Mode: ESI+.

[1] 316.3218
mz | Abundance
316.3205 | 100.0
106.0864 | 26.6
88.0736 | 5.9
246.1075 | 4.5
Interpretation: Ion formula probably C19H42NO2+. Elutes at 6.1 min.
Chance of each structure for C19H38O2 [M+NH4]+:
  FA 19:0, CCCCCCCCCCCCCCCCCCC(=O)O, p=30%
  Methyl stearate, CCCCCCCCCCCCCCCCCC(=O)OC, p=4%
  other, p=66%
Peak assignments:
  m/z 106.0864 C4H12NO2+
  m/z 316.3205 C19H42NO2+ (precursor)

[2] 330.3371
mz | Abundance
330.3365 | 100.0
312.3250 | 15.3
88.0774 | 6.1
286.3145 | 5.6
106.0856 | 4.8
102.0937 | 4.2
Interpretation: Composition C20H44NO2+; not identified further. A better scan would help confirm this. Elutes at 6.5 min.
Peak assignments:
  m/z 106.0856 C4H12NO2+
  m/z 312.3250 C20H42NO+
  m/z 330.3365 C20H44NO2+ (precursor)

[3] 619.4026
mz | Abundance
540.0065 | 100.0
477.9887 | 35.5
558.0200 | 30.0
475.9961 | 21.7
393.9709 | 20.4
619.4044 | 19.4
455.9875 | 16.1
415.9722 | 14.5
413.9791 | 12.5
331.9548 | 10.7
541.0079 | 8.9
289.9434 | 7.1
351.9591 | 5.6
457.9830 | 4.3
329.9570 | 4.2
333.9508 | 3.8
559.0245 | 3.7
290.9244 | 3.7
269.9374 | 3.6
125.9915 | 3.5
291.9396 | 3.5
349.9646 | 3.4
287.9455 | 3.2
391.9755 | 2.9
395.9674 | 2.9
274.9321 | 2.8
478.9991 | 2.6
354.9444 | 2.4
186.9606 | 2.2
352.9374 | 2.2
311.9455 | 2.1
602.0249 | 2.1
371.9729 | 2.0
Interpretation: Ion formula probably C30H60NaO11+. Some main peaks are unassigned, so the spectrum may be mixed. Elutes at 7.0 min.

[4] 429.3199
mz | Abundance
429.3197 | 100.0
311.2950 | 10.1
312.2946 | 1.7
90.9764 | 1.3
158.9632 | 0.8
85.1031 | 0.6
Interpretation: Tentative formulas, best first: C24H45O6+ (44% of fragment height). Elutes at 7.3 min.

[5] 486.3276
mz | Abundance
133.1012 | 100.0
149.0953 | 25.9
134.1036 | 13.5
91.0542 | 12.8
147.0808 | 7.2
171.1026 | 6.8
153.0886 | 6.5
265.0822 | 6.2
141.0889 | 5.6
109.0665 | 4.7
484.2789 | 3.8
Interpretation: Unassigned. Elutes at 7.6 min.

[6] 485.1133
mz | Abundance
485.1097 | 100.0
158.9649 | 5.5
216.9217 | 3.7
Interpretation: Ion formula probably C23H21F3N2NaO3S+. Another ion of the same compound would help confirm this. Elutes at 7.7 min.

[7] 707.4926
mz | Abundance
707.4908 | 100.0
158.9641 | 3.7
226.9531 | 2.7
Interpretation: Ion formula probably C35H72NaO12+. Another ion of the same compound would help confirm this. Elutes at 7.7 min.

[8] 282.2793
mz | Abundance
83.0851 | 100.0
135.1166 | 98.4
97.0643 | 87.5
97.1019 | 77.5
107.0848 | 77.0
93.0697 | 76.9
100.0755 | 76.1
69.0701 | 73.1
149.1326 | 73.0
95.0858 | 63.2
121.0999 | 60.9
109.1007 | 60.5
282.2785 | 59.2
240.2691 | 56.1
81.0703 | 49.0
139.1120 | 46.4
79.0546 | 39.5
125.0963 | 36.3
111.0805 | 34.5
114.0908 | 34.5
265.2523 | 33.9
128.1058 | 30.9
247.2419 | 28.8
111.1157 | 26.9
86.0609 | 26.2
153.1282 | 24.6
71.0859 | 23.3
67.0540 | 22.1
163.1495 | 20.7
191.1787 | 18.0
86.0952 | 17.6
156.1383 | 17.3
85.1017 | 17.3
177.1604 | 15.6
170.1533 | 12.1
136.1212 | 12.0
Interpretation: Tentatively the lipid FA 18:1 amide (C18H35NO, [M+H]+). Elutes at 7.9 min.
Peak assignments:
  m/z 67.0540 C5H7+
  m/z 69.0701 C5H9+
  m/z 71.0859 C5H11+
  m/z 79.0546 C6H7+
  m/z 81.0703 C6H9+
  m/z 83.0851 C6H11+
  m/z 85.1017 C6H13+
  m/z 86.0609 C4H8NO+
  m/z 93.0697 C7H9+
  m/z 95.0858 C7H11+
  m/z 97.0643 C6H9O+
  m/z 97.1019 C7H13+
  m/z 100.0755 C5H10NO+
  m/z 107.0848 C8H11+
  m/z 109.1007 C8H13+
  m/z 111.0805 C7H11O+
  m/z 111.1157 C8H15+
  m/z 114.0908 C6H12NO+
  m/z 125.0963 C8H13O+
  m/z 128.1058 C7H14NO+
  m/z 135.1166 C10H15+
  m/z 139.1120 C9H15O+
  m/z 149.1326 C11H17+
  m/z 156.1383 C9H18NO+
  m/z 170.1533 C10H20NO+
  m/z 240.2691 C16H34N+
  m/z 247.2419 C18H31+
  m/z 265.2523 C18H33O+
  m/z 282.2785 C18H36NO+ (precursor)

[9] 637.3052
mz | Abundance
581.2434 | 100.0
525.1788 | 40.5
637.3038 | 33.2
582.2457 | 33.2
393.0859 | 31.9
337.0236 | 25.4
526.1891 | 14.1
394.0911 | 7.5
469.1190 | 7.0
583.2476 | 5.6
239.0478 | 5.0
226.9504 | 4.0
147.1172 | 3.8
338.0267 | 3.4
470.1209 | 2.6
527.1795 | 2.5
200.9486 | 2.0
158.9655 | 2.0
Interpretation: Ion formula probably C33H51O8P2+. Elutes at 8.2 min.
Chance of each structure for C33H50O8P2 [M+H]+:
  CC(C)(C)c1ccc(OP2(=O)OCC3(CO2)COP(=O)(Oc2ccc(C(C)(C)C)cc2C(C)(C)C)OC3)c(C(C)(C)C)c1, p=47%
  other, p=53%
Peak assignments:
  m/z 337.0236 C11H15O8P2+
  m/z 393.0859 C15H23O8P2+
  m/z 525.1788 C25H35O8P2+
  m/z 526.1891 C25H36O8P2+•
  m/z 581.2434 C29H43O8P2+
  m/z 637.3038 C33H51O8P2+ (precursor)

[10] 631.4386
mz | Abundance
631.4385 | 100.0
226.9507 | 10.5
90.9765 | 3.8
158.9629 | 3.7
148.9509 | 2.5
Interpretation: Ion formula probably C32H64NaO10+. Another ion of the same compound would help confirm this. Elutes at 8.3 min.

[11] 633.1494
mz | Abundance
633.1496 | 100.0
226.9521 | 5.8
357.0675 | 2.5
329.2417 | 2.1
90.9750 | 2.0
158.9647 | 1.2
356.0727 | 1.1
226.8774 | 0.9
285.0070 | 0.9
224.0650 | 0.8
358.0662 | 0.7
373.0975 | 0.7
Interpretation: Ion formula probably C33H31Cl2N4O3S+. A better scan would help confirm this. Elutes at 8.9 min.
Chance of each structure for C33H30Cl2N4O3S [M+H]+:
  Cc1cc(C)c(C2C(C#N)=C(N)N(c3ccc(Cl)c([N+](=O)[O-])c3)C3=C2C(=O)CC(C)(C)C3)cc1CSc1ccc(Cl)cc1, p=8%
  Cc1cc(CSc2ccc(Cl)cc2)c(C)c(C2C(C#N)=C(N)N(c3cc([N+](=O)[O-])ccc3Cl)C3=C2C(=O)CC(C)(C)C3)c1, p=4%
  Cc1cc(C)c(C2C(C#N)=C(N)N(c3cc([N+](=O)[O-])ccc3Cl)C3=C2C(=O)CC(C)(C)C3)cc1CSc1ccc(Cl)cc1, p=4%
  Cc1cc(C)c(C2C(C#N)=C(N)N(c3ccc(Cl)cc3[N+](=O)[O-])C3=C2C(=O)CC(C)(C)C3)cc1CSc1ccc(Cl)cc1, p=3%
  Cc1cc(CSc2ccc(Cl)cc2)c(C)c(C2C(C#N)=C(N)N(c3ccc(Cl)c([N+](=O)[O-])c3)C3=C2C(=O)CC(C)(C)C3)c1, p=3%
  other, p=78%
Peak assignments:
  m/z 224.0650 C15H12S+•
  m/z 356.0727 C22H14NO2S+
  m/z 358.0662 C19H17ClNO2S+
  m/z 633.1496 C33H31Cl2N4O3S+ (precursor)

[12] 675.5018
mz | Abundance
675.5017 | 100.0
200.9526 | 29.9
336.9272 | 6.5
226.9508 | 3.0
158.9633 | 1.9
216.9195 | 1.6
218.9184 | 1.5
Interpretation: Reads as inorganic or metal-containing ion. Elutes at 9.0 min.

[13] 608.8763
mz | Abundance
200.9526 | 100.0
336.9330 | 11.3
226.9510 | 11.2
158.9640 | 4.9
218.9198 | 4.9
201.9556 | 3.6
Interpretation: Reads as inorganic or metal-containing ion. Elutes at 9.1 min.

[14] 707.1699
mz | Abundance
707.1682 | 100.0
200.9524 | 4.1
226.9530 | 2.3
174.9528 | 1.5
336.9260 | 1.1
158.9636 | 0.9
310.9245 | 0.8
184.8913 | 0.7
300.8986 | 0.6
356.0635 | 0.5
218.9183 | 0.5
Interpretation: Reads as siloxane background ion. A better scan would help confirm this. Elutes at 9.4 min.

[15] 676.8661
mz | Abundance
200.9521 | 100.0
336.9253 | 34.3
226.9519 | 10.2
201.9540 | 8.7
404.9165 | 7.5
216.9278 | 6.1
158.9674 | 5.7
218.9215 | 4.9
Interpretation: Reads as inorganic or metal-containing ion. Elutes at 9.4 min.

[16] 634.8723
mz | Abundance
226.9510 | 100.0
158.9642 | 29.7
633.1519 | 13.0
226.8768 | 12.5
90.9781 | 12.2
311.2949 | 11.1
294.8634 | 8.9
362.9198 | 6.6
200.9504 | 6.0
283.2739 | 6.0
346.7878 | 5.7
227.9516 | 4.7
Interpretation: Reads as inorganic or metal-containing ion. Elutes at 9.6 min.

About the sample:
Source given for the study: Marine Sediment
Acquired on: impact
Method: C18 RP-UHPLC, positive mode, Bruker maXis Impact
Material: marine reef sediment
Extract: 50% methanol
Project: SEED Sediment Samples Dec 2018
MassIVE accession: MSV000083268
